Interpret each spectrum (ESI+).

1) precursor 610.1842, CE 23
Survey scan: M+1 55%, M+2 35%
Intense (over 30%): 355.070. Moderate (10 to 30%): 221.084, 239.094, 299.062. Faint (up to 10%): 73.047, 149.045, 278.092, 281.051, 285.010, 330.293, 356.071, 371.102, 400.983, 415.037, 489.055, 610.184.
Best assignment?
Reads as siloxane background ion. Observed at 677 s.

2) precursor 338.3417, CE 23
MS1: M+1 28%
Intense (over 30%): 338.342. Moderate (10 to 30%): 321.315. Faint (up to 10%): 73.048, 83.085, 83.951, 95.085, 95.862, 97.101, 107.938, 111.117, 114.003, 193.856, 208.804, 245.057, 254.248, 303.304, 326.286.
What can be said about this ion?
A weak lead: FA 22:1 amide, C22H43NO, [M+H]+. Observed at 678 s.
Peak formulas, by exact mass: 338.342 = C22H44NO+ (precursor) | 321.315 = C22H41O+ (loss of NH3) | 303.304 = C22H39+ (loss of H2O + NH3) | 254.248 = C16H32NO+ (loss of C6H12) | 111.117 = C8H15+ | 97.101 = C7H13+ | 95.085 = C7H11+ | 83.085 = C6H11+

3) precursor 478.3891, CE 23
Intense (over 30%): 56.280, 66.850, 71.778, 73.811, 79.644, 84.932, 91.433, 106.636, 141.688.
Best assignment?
Ion formula probably C29H52NO4+. A better scan would help confirm this. Much of the strong signal is not assigned to this ion. The spectrum may be mixed. Observed at 679 s.

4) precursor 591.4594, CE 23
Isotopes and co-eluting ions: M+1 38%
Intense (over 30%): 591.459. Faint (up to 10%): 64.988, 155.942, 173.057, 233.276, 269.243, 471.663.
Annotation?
The ion is C34H64NaO6+. Another ion of the same compound would help confirm this. Observed at 679 s.

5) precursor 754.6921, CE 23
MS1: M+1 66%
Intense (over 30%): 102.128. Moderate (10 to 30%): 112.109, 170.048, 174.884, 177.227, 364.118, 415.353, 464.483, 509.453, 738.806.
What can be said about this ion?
Ion formula probably C46H92NO6+. Observed at 681 s.

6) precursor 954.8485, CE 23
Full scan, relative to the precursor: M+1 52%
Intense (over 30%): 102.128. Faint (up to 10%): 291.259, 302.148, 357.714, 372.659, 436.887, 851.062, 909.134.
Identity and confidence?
Ion formula probably C61H112NO6+. Observed at 682 s.

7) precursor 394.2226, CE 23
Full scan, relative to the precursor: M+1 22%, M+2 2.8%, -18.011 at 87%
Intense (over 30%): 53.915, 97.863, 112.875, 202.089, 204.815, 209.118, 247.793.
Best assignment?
Ion formula probably C21H32NO6+. A better scan would help confirm this. Observed at 682 s.

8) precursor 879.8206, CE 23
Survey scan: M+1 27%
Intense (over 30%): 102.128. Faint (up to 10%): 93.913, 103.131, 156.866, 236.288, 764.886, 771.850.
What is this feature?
The ion is C55H108NO6+. Likely class: Glycerolipids. The selected precursor is its M+1 isotope peak. Observed at 682 s.

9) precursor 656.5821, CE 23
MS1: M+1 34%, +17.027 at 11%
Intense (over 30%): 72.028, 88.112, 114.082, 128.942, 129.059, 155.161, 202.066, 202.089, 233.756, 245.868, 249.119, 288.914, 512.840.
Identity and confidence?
Ion formula probably C39H78NO6+. A better scan would help confirm this. Much of the strong signal is not assigned to this ion. Observed at 683 s.

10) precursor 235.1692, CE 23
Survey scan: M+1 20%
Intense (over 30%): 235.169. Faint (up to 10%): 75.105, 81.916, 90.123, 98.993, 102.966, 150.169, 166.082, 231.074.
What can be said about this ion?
Ion formula probably C15H23O2+. A better scan would help confirm this. Observed at 684 s.

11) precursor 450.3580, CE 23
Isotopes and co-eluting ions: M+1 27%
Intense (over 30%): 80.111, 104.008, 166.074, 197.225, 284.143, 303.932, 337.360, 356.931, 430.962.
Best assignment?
Ion formula probably C27H48NO4+. A better scan would help confirm this. Much of the strong signal is not assigned to this ion. Observed at 684 s.

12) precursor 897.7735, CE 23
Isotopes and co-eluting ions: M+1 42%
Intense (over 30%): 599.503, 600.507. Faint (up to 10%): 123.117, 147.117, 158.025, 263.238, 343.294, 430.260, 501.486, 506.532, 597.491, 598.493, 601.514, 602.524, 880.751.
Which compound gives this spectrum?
The ion is C57H102NO6+. The selected precursor is its M+1 isotope peak. Observed at 684 s.

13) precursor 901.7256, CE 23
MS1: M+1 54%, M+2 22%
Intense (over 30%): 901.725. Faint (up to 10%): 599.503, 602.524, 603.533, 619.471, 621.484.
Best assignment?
Ion formula probably C57H98NaO6+. Observed at 685 s.
Peak formulas, by exact mass: 901.725 = C57H98NaO6+ (precursor) | 621.484 = C39H66NaO4+

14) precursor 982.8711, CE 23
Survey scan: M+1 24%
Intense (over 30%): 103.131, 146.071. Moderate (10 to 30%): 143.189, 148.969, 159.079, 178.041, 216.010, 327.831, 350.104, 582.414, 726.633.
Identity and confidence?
Ion formula probably C63H114NO6+. The selected precursor is its M+2 isotope peak. Observed at 686 s.

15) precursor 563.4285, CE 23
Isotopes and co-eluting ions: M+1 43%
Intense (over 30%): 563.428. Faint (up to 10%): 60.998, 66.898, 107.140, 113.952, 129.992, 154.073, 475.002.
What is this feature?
Ion formula probably C32H60NaO6+. A better scan would help confirm this. Observed at 686 s.

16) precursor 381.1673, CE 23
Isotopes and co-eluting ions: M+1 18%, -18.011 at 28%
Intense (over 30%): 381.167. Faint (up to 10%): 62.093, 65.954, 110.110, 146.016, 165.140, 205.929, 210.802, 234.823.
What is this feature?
Ion formula probably C21H26NaO5+. A better scan would help confirm this. Observed at 686 s.

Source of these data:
Species: Homo sapiens
Mass spectrometer: Thermo Orbitrap Exploris 240
Sample metadata: time: 48 hours post infection; strain: HFF-hTERT fibroblasts; material: cultured fibroblast cells; treatment: mock infection; infection status: Uninfected; chromatography: Reversed phase; Phenomenex Kinetex C18 (100 x 2.1mm,2.6um)
Project: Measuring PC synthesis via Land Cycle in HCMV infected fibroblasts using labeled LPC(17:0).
